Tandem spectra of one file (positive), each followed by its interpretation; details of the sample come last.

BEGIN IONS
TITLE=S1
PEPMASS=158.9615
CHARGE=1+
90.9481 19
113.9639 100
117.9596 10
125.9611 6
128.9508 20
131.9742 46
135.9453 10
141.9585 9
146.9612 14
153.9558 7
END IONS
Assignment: Reads as inorganic or metal-containing ion. Observed at 474 s.

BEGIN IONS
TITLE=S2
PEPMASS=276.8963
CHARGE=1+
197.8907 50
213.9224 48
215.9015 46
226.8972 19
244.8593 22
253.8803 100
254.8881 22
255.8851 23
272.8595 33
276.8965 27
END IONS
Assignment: Reads as inorganic or metal-containing ion. Observed at 474 s.

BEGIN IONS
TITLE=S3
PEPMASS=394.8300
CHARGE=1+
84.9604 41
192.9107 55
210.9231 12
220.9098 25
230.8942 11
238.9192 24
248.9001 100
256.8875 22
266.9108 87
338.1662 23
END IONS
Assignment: Reads as inorganic or metal-containing ion. Observed at 474 s.

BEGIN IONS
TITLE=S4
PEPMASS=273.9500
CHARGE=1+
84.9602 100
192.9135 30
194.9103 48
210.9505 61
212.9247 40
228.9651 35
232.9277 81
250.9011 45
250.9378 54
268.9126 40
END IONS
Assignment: Reads as inorganic or metal-containing ion. Observed at 474 s.

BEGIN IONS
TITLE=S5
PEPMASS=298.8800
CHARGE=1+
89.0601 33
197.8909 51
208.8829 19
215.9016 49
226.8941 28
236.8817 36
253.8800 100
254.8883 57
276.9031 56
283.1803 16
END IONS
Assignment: Reads as inorganic or metal-containing ion. Observed at 475 s.

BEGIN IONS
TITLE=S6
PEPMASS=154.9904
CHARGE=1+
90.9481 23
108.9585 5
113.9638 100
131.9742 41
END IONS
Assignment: Reads as inorganic or metal-containing ion. Observed at 473 s.

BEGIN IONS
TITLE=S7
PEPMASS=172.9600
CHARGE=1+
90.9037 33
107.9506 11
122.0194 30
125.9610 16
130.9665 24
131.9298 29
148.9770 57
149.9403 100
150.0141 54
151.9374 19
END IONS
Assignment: Reads as inorganic or metal-containing ion. Observed at 476 s.

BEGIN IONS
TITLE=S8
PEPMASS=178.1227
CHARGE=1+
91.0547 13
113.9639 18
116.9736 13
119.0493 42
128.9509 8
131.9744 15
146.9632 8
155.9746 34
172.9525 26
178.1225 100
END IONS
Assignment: Mass differences fit C3H9N to 119.0493. Ion formula probably C11H16NO+. Observed at 476 s.

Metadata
Source: Homo sapiens
Mass spectrometer: Q Exactive
Preparation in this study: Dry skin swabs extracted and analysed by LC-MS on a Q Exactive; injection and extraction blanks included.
Sample metadata: time: 2 days since placement; material: skin swab, left hip (dry swab); clinical group: pre rupture
Project: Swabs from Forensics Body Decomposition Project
